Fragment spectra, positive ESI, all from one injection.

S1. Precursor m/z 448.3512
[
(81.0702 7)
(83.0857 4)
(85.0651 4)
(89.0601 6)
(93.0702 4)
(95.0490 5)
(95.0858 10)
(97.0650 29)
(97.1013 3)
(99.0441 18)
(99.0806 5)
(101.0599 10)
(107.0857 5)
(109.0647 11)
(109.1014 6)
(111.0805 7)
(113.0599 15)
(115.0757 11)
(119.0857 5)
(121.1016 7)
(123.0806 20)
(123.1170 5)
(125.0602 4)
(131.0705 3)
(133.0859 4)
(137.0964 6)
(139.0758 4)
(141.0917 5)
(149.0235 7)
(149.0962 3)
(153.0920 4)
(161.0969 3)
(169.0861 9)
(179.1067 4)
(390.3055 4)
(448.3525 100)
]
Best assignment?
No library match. No formula scored well. Small ions: 169.0861 C9H13O3+, 149.0962 C10H13O+, 139.0758 C8H11O2+, 137.0964 C9H13O+, 133.0859 C6H13O3+, 131.0705 C6H11O3+, 125.0602 C7H9O2+, 123.1170 C9H15+, 123.0806 C8H11O+, 121.1016 C9H13+, 119.0857 C9H11+, 115.0757 C6H11O2+, 113.0599 C6H9O2+, 111.0805 C7H11O+, 109.1014 C8H13+, 109.0647 C7H9O+, 107.0857 C8H11+, 101.0599 C5H9O2+, 99.0806 C6H11O+, 99.0441 C5H7O2+, 97.1013 C7H13+, 97.0650 C6H9O+, 95.0858 C7H11+, 95.0490 C6H7O+, 93.0702 C7H9+, 89.0601 C4H9O2+, 85.0651 C5H9O+, 83.0857 C6H11+, 81.0702 C6H9+. Often a marker: 89.0601 (polyethylene glycol unit); isomers are possible. It comes off at 657 s.

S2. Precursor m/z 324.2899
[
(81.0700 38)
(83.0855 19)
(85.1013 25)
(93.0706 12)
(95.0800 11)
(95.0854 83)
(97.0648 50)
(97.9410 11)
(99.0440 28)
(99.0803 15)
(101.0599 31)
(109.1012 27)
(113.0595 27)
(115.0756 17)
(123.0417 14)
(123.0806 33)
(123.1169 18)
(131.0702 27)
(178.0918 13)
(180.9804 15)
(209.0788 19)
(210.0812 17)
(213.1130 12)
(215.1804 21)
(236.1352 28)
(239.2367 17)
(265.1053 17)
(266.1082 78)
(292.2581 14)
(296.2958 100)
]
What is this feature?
Best ion formula, uncertain: C20H38NO2+. Confidence 0.85. It comes off at 658 s.
Peaks:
  m/z 81.0700 C6H9+
  m/z 83.0855 C6H11+
  m/z 85.1013 C6H13+
  m/z 93.0706 C7H9+
  m/z 95.0854 C7H11+
  m/z 97.0648 C6H9O+
  m/z 99.0440 C5H7O2+
  m/z 99.0803 C6H11O+
  m/z 101.0599 C5H9O2+
  m/z 109.1012 C8H13+
  m/z 113.0595 C6H9O2+
  m/z 115.0756 C6H11O2+
  m/z 123.0806 C8H11O+
  m/z 123.1169 C9H15+
  m/z 239.2367 C16H31O+ (C4H7NO lost)
  m/z 296.2958 C19H38NO+ (CO lost)

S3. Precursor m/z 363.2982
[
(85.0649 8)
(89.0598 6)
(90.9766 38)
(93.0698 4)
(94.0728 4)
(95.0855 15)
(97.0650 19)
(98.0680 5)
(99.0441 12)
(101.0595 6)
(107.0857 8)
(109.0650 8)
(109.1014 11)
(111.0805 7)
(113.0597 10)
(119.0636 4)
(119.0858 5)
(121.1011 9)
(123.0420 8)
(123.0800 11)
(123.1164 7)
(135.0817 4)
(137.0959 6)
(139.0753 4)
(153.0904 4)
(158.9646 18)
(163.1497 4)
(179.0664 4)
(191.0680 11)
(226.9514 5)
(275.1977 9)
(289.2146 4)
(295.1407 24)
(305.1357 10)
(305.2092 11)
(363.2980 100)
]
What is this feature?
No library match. No formula scored well. Small ions: 139.0753 C8H11O2+, 137.0959 C9H13O+, 123.1164 C9H15+, 123.0800 C8H11O+, 121.1011 C9H13+, 119.0858 C9H11+, 113.0597 C6H9O2+, 111.0805 C7H11O+, 109.1014 C8H13+, 109.0650 C7H9O+, 107.0857 C8H11+, 101.0595 C5H9O2+, 99.0441 C5H7O2+, 97.0650 C6H9O+, 95.0855 C7H11+, 93.0698 C7H9+, 89.0598 C4H9O2+, 85.0649 C5H9O+. Often a marker: 89.0598 (polyethylene glycol unit); isomers are possible. It comes off at 660 s.

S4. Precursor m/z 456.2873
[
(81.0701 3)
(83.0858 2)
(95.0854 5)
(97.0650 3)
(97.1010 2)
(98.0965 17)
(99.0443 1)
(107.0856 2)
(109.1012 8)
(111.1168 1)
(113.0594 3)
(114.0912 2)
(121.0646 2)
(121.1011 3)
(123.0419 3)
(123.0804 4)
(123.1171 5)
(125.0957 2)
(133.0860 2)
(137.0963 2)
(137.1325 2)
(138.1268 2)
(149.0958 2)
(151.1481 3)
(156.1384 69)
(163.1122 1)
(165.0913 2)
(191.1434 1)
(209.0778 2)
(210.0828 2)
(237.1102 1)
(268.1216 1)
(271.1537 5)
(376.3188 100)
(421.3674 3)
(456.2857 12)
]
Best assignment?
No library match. No formula scored well. Small ions: 156.1384 C9H18NO+, 109.1012 C8H13+, 98.0965 C6H12N+, 95.0854 C7H11+. It comes off at 670 s.

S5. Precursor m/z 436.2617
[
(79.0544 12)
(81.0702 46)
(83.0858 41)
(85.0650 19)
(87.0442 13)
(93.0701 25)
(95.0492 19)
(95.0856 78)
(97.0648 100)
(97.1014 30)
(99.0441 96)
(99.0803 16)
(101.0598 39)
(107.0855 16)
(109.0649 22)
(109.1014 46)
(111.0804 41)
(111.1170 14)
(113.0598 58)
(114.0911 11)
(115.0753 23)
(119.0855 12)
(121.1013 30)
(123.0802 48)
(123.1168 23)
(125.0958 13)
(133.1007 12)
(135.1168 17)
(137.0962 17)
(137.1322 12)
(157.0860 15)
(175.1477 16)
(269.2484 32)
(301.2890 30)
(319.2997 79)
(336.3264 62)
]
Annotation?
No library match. No formula scored well. Small ions: 157.0860 C8H13O3+, 137.1322 C10H17+, 137.0962 C9H13O+, 135.1168 C10H15+, 125.0958 C8H13O+, 123.1168 C9H15+, 123.0802 C8H11O+, 121.1013 C9H13+, 119.0855 C9H11+, 115.0753 C6H11O2+, 114.0911 C6H12NO+, 113.0598 C6H9O2+, 111.1170 C8H15+, 111.0804 C7H11O+, 109.1014 C8H13+, 109.0649 C7H9O+, 107.0855 C8H11+, 101.0598 C5H9O2+, 99.0803 C6H11O+, 99.0441 C5H7O2+, 97.1014 C7H13+, 97.0648 C6H9O+, 95.0856 C7H11+, 95.0492 C6H7O+, 93.0701 C7H9+, 87.0442 C4H7O2+, 85.0650 C5H9O+, 83.0858 C6H11+, 81.0702 C6H9+, 79.0544 C6H7+. It comes off at 671 s.

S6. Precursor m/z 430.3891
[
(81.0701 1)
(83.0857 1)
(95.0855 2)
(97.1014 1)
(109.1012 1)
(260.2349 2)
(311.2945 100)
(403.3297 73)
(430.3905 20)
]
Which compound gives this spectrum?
Best ion formula, uncertain: C25H52NO4+. Confidence 0.59. It comes off at 672 s.
Peaks:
  m/z 311.2945 C20H39O2+
  m/z 430.3905 C25H52NO4+ precursor

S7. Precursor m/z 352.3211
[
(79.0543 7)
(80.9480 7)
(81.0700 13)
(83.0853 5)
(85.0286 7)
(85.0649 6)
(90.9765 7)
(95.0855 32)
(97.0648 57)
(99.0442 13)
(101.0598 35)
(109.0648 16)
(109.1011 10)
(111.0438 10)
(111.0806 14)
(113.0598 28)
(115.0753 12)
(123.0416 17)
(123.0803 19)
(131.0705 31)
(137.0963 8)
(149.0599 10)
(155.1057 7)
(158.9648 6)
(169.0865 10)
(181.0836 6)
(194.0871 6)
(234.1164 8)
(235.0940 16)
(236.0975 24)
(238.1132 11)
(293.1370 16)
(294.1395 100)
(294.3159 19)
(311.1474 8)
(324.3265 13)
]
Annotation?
Best ion formula, uncertain: C22H42NO2+. This spectrum alone may not be enough to confirm it. Confidence 0.71. It comes off at 684 s.
Peaks:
  m/z 79.0543 C6H7+
  m/z 81.0700 C6H9+
  m/z 83.0853 C6H11+
  m/z 85.0286 C4H5O2+
  m/z 85.0649 C5H9O+
  m/z 95.0855 C7H11+
  m/z 97.0648 C6H9O+
  m/z 99.0442 C5H7O2+
  m/z 101.0598 C5H9O2+
  m/z 109.0648 C7H9O+
  m/z 109.1011 C8H13+
  m/z 111.0438 C6H7O2+
  m/z 111.0806 C7H11O+
  m/z 113.0598 C6H9O2+
  m/z 115.0753 C6H11O2+
  m/z 123.0803 C8H11O+
  m/z 137.0963 C9H13O+
  m/z 294.3159 C20H40N+ (C2H2O2 lost)
  m/z 324.3265 C21H42NO+ (CO lost)

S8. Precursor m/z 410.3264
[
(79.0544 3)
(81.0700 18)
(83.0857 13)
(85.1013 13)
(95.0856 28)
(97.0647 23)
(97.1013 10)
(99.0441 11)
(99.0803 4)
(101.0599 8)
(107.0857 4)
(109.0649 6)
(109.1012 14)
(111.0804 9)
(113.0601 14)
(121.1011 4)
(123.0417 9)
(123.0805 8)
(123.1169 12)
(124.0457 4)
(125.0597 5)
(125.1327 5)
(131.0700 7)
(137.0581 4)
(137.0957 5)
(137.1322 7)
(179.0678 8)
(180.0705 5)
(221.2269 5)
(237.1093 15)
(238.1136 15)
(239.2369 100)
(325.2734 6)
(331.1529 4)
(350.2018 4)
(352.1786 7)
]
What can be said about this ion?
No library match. Formula candidates: C24H44NO4+ (82% of fragment height). Assuming C24H44NO4+: peaks explained: 325.2734 C20H37O3+, 239.2369 C16H31O+, 221.2269 C16H29+, 137.1322 C10H17+, 137.0957 C9H13O+, 131.0700 C6H11O3+, 125.1327 C9H17+, 125.0597 C7H9O2+, 123.1169 C9H15+, 123.0805 C8H11O+, 121.1011 C9H13+, 113.0601 C6H9O2+, 111.0804 C7H11O+, 109.1012 C8H13+, 109.0649 C7H9O+, 101.0599 C5H9O2+, 99.0803 C6H11O+, 99.0441 C5H7O2+, 97.1013 C7H13+, 97.0647 C6H9O+, 95.0856 C7H11+, 85.1013 C6H13+, 83.0857 C6H11+, 81.0700 C6H9+. It comes off at 684 s.

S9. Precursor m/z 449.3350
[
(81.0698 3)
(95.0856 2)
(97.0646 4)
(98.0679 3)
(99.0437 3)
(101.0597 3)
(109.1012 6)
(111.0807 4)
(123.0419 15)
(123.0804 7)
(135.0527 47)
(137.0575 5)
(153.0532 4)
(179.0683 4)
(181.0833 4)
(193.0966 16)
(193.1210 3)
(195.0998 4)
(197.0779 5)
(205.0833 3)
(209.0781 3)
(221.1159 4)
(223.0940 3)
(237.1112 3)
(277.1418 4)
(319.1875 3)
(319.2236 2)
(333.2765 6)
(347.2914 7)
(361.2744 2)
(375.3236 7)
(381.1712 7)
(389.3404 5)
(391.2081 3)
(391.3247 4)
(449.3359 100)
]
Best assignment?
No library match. No formula scored well. Small ions: 123.0804 C8H11O+, 111.0807 C7H11O+, 109.1012 C8H13+, 101.0597 C5H9O2+, 99.0437 C5H7O2+, 97.0646 C6H9O+, 95.0856 C7H11+, 81.0698 C6H9+. It comes off at 685 s.

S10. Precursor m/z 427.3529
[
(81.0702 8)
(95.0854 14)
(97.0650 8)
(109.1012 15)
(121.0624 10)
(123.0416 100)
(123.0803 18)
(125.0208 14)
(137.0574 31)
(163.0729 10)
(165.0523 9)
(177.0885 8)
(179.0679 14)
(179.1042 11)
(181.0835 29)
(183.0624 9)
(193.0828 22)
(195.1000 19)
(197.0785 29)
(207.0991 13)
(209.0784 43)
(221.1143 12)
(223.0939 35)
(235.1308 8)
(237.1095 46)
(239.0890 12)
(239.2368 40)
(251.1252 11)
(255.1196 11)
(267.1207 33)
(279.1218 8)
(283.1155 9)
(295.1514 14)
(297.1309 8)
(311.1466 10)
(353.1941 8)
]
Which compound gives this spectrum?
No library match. No formula scored well. Small ions: 123.0803 C8H11O+, 109.1012 C8H13+, 97.0650 C6H9O+, 95.0854 C7H11+, 81.0702 C6H9+. It comes off at 685 s.

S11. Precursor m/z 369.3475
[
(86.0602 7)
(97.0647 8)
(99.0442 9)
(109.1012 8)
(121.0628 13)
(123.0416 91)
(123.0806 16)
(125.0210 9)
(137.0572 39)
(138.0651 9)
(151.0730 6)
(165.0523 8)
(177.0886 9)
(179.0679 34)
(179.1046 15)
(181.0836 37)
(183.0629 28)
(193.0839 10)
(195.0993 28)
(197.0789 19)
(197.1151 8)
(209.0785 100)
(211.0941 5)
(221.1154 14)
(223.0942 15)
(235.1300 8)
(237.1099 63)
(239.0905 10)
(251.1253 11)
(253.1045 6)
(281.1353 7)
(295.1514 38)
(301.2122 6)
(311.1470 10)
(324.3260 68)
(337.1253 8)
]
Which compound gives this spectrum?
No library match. No formula scored well. Precursor loses CH3NO to 324.3260. Small ions: 123.0806 C8H11O+, 109.1012 C8H13+, 99.0442 C5H7O2+, 97.0647 C6H9O+, 86.0602 C4H8NO+. It comes off at 686 s.

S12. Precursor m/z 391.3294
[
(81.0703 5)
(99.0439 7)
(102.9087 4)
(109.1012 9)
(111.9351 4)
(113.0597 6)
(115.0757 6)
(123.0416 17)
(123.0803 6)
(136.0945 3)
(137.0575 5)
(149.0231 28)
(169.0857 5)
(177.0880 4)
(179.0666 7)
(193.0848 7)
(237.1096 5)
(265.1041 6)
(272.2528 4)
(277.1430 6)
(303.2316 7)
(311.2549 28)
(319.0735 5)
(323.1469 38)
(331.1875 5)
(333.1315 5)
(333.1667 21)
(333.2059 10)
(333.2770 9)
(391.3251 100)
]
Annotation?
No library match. No formula scored well. Small ions: 149.0231 C8H5O3+, 123.0803 C8H11O+, 115.0757 C6H11O2+, 113.0597 C6H9O2+, 109.1012 C8H13+, 99.0439 C5H7O2+, 81.0703 C6H9+. Often a marker: 149.0231 (phthalate); isomers are possible. It comes off at 686 s.

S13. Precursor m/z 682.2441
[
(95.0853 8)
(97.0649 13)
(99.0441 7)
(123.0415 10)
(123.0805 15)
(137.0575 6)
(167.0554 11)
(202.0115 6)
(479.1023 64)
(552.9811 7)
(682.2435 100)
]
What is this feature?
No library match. Formula candidates: C26H46NNaO16P+ (92% of fragment height). Small ions: 123.0805 C8H11O+, 99.0441 C5H7O2+, 97.0649 C6H9O+, 95.0853 C7H11+. It comes off at 706 s.

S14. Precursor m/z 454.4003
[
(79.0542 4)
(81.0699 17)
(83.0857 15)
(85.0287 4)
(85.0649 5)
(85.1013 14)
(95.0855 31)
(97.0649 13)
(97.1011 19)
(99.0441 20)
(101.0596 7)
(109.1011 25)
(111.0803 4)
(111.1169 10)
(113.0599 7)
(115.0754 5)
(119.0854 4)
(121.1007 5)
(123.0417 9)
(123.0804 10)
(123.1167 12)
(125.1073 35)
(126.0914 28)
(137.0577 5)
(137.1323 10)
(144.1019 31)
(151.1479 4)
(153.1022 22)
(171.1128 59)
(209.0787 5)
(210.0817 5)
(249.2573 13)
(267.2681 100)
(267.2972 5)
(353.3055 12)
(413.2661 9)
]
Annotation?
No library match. Formula candidates: C26H52N3O3+ (100% of fragment height). If right, neutral C26H51N3O3, [M+H]+. Assuming C26H52N3O3+: assigned ions: 353.3055 C22H41O3+, 267.2681 C18H35O+, 249.2573 C18H33+, 171.1128 C8H15N2O2+, 153.1022 C8H13N2O+, 144.1019 C7H14NO2+, 137.1323 C10H17+, 126.0914 C7H12NO+, 125.1073 C7H13N2+, 123.1167 C9H15+, 123.0804 C8H11O+, 121.1007 C9H13+, 119.0854 C9H11+, 115.0754 C6H11O2+, 113.0599 C6H9O2+, 111.1169 C8H15+, 109.1011 C8H13+, 101.0596 C5H9O2+, 99.0441 C5H7O2+, 97.1011 C7H13+, 97.0649 C6H9O+, 95.0855 C7H11+, 85.1013 C6H13+, 85.0649 C5H9O+, 83.0857 C6H11+, 81.0699 C6H9+, 79.0542 C6H7+. It comes off at 725 s.

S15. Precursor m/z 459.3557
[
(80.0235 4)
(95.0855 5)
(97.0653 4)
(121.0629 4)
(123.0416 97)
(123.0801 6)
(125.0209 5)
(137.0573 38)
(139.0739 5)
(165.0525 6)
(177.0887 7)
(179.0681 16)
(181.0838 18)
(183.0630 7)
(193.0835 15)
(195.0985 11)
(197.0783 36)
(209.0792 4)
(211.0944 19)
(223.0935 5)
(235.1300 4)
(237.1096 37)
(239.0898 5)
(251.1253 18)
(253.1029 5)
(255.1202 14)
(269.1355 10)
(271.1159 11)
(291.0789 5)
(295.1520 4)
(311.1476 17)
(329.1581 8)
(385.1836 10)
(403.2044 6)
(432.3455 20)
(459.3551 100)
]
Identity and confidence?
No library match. No formula scored well. Precursor loses HCN to 432.3455. Small ions: 123.0801 C8H11O+. It comes off at 725 s.

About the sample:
Source given for the study: environmental samples
MS platform: Q Exactive
Setting: dark incubation experiment
Extract: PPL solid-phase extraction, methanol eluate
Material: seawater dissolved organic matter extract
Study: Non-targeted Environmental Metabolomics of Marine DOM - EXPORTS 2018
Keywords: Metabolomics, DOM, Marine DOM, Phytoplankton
